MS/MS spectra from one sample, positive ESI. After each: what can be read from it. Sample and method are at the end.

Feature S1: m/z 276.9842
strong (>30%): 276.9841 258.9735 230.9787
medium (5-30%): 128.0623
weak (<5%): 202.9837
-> Likely inorganic or metal-containing ion. Elutes at 4.3 min.

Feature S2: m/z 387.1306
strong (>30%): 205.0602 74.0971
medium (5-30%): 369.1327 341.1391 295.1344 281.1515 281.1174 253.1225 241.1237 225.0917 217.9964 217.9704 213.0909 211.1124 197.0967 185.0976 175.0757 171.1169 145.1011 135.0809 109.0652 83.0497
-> The ion is C12H30NaO8P2+. This ion alone may not settle the call. Elutes at 4.5 min.

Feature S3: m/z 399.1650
strong (>30%): 74.0971
medium (5-30%): 257.1175 [C16H17O3+] 243.1011 233.1176 [C14H17O3+] 229.1226 [C15H17O2+] 215.1069 [C14H15O2+] 201.0917 [C13H13O2+] 189.0905 185.0965 [C13H13O+] 177.0913 [C11H13O2+] 175.0755 [C11H11O2+] 173.0966 [C12H13O+] 163.0755 [C10H11O2+] 161.0954 159.0800 157.1015 [C12H13+] 119.0856 [C9H11+] 111.0442 [C6H7O2+] 109.0654 [C7H9O+] 107.0858 [C8H11+] 95.0499 [C6H7O+] 83.0499 [C5H7O+]
-> The ion is C19H27O9+. This ion alone may not settle the call. Elutes at 4.8 min.

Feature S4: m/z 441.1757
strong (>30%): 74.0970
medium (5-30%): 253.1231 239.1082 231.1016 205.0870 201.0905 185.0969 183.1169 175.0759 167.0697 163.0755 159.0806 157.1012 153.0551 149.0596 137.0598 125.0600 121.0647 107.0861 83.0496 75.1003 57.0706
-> Best ion formula, uncertain: C21H29O10+. Some main peaks are unassigned, so the spectrum may be mixed. Elutes at 4.8 min.

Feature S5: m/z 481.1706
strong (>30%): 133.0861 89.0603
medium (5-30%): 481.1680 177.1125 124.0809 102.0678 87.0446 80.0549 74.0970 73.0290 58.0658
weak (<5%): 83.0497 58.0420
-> Small ions: 133.0861 C6H13O3+, 89.0603 C4H9O2+, 87.0446 C4H7O2+, 74.0970 C4H12N+, 73.0290 C3H5O2+, 58.0658 C3H8N+. Elutes at 4.8 min.

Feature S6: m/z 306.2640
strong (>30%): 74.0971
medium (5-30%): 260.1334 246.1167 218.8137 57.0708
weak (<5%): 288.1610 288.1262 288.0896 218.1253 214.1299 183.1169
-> Ranked ion formulas (unconfirmed): C16H36NO4+, score 0.28. Small ions: 74.0971 C4H12N+. Elutes at 5.4 min.

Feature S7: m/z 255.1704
strong (>30%): 255.1712 [C13H23N2O3+ (precursor)] 155.1180 [C8H15N2O+] 72.0815 [C4H10N+]
medium (5-30%): 223.1433 209.1324 195.1495 [C11H19N2O+] 195.1174 123.1172 [C9H15+] 110.0967 [C7H12N+] 81.0705 [C6H9+] 68.0502 [C4H6N+]
weak (<5%): 227.1432 135.0809 [C9H11O+] 95.0856 [C7H11+] 93.0703 [C7H9+]
-> Ion C13H23N2O3+, likely [M+H]+ of C13H22N2O3; structure open. Elutes at 5.5 min.

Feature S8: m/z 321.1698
strong (>30%): 215.1069 [C14H15O2+] 173.0965 [C12H13O+] 159.1172 [C12H15+] 119.0494 [C8H7O+]
medium (5-30%): 303.1588 275.1646 [C17H23O3+] 275.1281 [C16H19O4+] 261.1128 [C15H17O4+] 257.1530 243.1011 229.1219 215.1438 [C15H19O+] 201.1275 [C14H17O+] 201.0906 187.1125 [C13H15O+] 187.0750 177.0914 [C11H13O2+] 176.1075 171.1165 159.0804 [C11H11O+] 157.1015 [C12H13+] 145.1012 [C11H13+]
-> Ion C18H25O5+, likely [M+H]+ of C18H24O5; structure open. Elutes at 5.7 min.

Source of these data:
Source given for the study: environmental samples
Acquired on: Q Exactive HF
Preparation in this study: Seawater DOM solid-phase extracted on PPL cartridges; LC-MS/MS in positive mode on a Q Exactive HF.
Setting: ocean cast 43
Method: LC-MS/MS positive mode, Q Exactive HF
Material: seawater dissolved organic matter
Extract: PPL solid-phase extraction
Dataset: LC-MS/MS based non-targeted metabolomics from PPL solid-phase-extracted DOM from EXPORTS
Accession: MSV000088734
